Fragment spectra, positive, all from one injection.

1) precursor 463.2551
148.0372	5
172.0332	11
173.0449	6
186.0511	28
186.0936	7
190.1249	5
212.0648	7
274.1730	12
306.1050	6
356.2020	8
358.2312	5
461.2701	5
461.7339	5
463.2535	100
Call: Tentative composition C26H36N2NaO4+. Another ion of the same compound would help confirm this. It comes off at 234 s.

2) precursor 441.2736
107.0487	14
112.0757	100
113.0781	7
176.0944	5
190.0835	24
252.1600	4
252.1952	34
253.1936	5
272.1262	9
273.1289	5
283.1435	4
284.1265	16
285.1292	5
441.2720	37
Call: Tentative composition C26H37N2O4+. (p = 0.77). It comes off at 235 s.
Peaks:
- m/z 107.0487 C7H7O+
- m/z 112.0757 C6H10NO+
- m/z 252.1952 C15H26NO2+
- m/z 253.1936 C19H25+
- m/z 272.1262 C16H18NO3+
- m/z 284.1265 C17H18NO3+
- m/z 441.2720 C26H37N2O4+ precursor

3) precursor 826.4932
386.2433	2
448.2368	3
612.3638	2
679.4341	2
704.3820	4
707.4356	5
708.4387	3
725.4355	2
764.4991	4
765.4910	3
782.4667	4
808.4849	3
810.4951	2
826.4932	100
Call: Ion C42H69N5NaO10+, likely [M+Na]+ of C42H69N5O10; structure open. Likely class: Peptidomimetics. Another ion of the same compound would help confirm this. (p = 0.87). It comes off at 382 s.
Peaks:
- m/z 679.4341 C36H64NaO10+
- m/z 808.4849 C42H67N5NaO9+
- m/z 826.4932 C42H69N5NaO10+ precursor

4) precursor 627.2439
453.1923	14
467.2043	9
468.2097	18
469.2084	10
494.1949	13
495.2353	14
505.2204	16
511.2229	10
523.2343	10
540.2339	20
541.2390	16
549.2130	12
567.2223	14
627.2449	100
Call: Tentative composition C34H35N4O8+. (p = 0.81). It comes off at 397 s.
Peaks:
- m/z 468.2097 C25H30N3O6+
- m/z 494.1949 C31H28NO5+
- m/z 511.2229 C31H31N2O5+
- m/z 523.2343 C31H31N4O4+
- m/z 549.2130 C32H29N4O5+
- m/z 567.2223 C32H31N4O6+
- m/z 627.2449 C34H35N4O8+ precursor
Structure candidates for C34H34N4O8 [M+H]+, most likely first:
- CC1=C(CCC(=O)O)c2cc3[nH]c(cc4nc(cc5cc(C)c(cc1n2)[nH]5)C(C)=C4CCC(=O)O)c(CC(=O)O)c3CCC(=O)O, p=9%
- C=C(O)c1c2[nH]c(c1C)C=c1[nH]c(c(CCC(=O)O)c1C)=Cc1[nH]c(c(C(=O)O)c1CCC(=O)O)C=c1[nH]c(c(C)c1C(C)=O)=C2 (in silico), p=5%
- C=C(O)c1c2[nH]c(c1C)C=c1[nH]c(c(CCC(=O)O)c1C(=O)O)=Cc1[nH]c(c(C)c1CCC(=O)O)C=c1[nH]c(c(C)c1C(C)=O)=C2 (in silico), p=4%
- not listed, p=82%

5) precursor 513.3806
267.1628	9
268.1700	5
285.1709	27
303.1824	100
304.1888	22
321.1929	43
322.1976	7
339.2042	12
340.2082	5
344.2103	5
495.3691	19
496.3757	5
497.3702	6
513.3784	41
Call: Tentative formulas, best first: C29H54ClN2O3+ (score 0.10, explains 71%). Losses from the precursor: H2O to 495.3691. It comes off at 409 s.

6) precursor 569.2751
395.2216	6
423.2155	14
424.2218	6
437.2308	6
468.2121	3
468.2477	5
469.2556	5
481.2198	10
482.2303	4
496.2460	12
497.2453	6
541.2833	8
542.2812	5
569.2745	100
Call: Losses from the precursor: C5H8O4 to 437.2308, C6H10O4 to 423.2155. It comes off at 412 s.

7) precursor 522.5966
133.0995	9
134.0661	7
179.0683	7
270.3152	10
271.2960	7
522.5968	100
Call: Composition C36H76N+; not identified further. It comes off at 606 s.

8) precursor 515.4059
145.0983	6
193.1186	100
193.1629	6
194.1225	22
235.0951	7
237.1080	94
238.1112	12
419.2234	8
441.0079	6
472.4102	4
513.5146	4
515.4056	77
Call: Tentative formulas, best first: C31H56NaO4+ (score 0.11, explains 55%). It comes off at 624 s.

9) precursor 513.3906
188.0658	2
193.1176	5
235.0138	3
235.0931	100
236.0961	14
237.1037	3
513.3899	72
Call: Tentative composition C31H54NaO4+. Likely class: Prenol lipids. (p = 0.57). It comes off at 628 s.
Peaks:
- m/z 235.0931 C11H16NaO4+
- m/z 513.3899 C31H54NaO4+ precursor

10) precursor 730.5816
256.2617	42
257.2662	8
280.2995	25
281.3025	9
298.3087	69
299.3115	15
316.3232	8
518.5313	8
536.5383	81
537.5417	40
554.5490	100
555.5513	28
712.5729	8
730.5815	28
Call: Ion C41H80NO9+, likely [M+H]+ of C41H79NO9; structure open. (p = 0.82). It comes off at 635 s.
Peaks:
- m/z 256.2617 C16H34NO+
- m/z 280.2995 C19H38N+
- m/z 298.3087 C19H40NO+
- m/z 536.5383 C35H70NO2+
- m/z 554.5490 C35H72NO3+
- m/z 712.5729 C41H78NO8+
- m/z 730.5815 C41H80NO9+ precursor
Structure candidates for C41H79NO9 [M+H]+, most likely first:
- CCCCCCCCCCCCCCCCC(O)C(COC1OC(C(=O)O)C(O)C(O)C1O)NC(=O)CCCCCCCCCCCCCCC (in silico), p=13%
- not listed, p=87%

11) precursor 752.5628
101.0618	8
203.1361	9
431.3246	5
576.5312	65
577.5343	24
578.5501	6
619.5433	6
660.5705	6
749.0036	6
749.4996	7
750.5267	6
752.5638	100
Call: Ion C41H79NNaO9+, likely [M+Na]+ of C41H79NO9; structure open. Another ion of the same compound would help confirm this. (p = 0.77). It comes off at 635 s.
Peaks:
- m/z 576.5312 C35H71NNaO3+
- m/z 578.5501 C37H72NO3+
- m/z 752.5638 C41H79NNaO9+ precursor

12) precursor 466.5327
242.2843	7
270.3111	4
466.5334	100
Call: Composition C32H68N+; not identified further. This scan alone may not settle the call. (p = 0.96). It comes off at 670 s.
Peaks:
- m/z 242.2843 C16H36N+
- m/z 466.5334 C32H68N+ precursor

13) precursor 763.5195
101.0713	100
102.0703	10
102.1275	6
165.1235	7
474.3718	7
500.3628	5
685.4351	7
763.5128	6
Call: Low-mass fragments fit 102.1275 C6H16N+, 101.0713 C4H9N2O+. It comes off at 704 s.

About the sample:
Organism or sample type: Alcyonacea (coral)
MS platform: maXis 4G
Preparation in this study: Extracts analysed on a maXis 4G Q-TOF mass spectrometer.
Sample: material: coral extract; method: maXis 4G, LC-MS/MS
Project: SIO coral
Keywords: coral
